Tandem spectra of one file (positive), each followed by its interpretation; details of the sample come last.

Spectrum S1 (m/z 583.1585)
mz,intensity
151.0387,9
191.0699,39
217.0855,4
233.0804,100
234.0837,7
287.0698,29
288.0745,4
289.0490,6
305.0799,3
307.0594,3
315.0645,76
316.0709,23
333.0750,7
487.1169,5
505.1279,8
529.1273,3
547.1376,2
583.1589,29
Ion formula probably C33H27O10+. This scan alone may not settle the call. Confidence 0.83. RT = 4.0 min

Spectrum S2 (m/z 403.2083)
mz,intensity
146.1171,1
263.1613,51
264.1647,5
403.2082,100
Ion C21H32NaO6+, likely [M+Na]+ of C21H32O6; structure open. Confidence 0.85. RT = 4.0 min.
Ranked candidates for C21H32O6 [M+Na]+: Tricycloalterfurene C, CC(=CC1CC2(C)OC3=C(CC2O1)C(=O)CCC3O)CCC(O)C(C)(C)O, p=14%; Tricycloalterfurene D, CC(=CC1CC2(C)OC3=C(CC2O1)C(=O)C(O)CC3)CCC(O)C(C)(C)O, p=13%; CC1CC(=O)C2=C(O1)OC1(C)CCC3(O)C(C)(C)C(O)CC(O)C3(C)C1C2, p=6%; not listed, p=67%

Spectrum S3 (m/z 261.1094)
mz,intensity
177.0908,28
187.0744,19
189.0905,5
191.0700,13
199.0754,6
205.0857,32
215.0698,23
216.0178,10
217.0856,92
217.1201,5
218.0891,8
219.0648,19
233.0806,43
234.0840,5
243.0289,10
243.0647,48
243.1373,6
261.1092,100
Reads as calcium adduct ion (CaC7H22N2O4Na+). Confidence 0.56. RT = 4.0 min

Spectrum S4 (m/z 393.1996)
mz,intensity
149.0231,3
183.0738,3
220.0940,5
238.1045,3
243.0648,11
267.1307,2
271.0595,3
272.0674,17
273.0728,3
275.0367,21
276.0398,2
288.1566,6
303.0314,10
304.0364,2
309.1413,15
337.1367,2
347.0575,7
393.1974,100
Ion formula probably C18H30N2NaO6+. This scan alone may not settle the call. RT = 4.0 min

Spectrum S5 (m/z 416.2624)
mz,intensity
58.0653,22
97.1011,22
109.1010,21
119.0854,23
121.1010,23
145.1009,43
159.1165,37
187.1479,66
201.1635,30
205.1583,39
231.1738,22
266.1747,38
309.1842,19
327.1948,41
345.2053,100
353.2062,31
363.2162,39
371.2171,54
Ion formula probably C21H38NO7+. Confidence 0.81. RT = 4.0 min

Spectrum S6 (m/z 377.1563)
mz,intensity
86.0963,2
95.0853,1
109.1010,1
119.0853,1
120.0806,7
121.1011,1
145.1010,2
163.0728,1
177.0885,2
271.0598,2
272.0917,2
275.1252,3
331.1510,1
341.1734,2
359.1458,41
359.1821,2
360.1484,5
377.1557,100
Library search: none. No formula scored well. Mass differences fit H2O to 359.1458. By mass alone: 145.1010 C11H13+, 120.0806 C8H10N+. Possible markers: 120.0806 (phenylalanine immonium). RT = 4.1 min

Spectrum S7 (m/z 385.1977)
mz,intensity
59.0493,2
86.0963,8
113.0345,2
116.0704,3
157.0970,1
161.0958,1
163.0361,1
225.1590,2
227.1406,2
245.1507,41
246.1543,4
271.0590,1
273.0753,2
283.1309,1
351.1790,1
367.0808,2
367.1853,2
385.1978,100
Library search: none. Formula candidates: C19H25N6O3+ 0.74. If right, neutral C19H24N6O3, [M+H]+. By mass alone: 116.0704 C5H10NO2+, 113.0345 C4H5N2O2+, 86.0963 C5H12N+, 59.0493 C3H7O+. Possible markers: 86.0963 (leucine or isoleucine immonium). RT = 4.1 min

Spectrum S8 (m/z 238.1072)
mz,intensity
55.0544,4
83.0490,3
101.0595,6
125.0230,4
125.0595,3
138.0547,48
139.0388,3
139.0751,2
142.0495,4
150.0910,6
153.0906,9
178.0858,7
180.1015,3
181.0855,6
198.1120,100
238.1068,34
Ion C12H16NO4+, likely [M]+ of C12H16NO4; structure open. Confidence 0.78. RT = 4.1 min.
Ranked candidates for C12H16NO4 [M]+: COC(=O)c1ccc[n+](CCCCC(=O)O)c1 (in silico), p=12%; not listed, p=88%

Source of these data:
Organism: Alternaria
Acquired on: Q Exactive
Study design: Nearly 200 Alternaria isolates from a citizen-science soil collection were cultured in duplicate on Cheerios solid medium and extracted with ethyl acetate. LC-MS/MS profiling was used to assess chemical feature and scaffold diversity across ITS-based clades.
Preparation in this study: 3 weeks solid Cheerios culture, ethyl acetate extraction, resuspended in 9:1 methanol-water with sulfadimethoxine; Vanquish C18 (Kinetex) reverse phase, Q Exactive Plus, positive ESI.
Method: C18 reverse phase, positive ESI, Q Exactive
Material: fungal culture extract
Time: 3 weeks
Extract: ethyl acetate
Title: Chemical and Genetic Fungal Diversity
MassIVE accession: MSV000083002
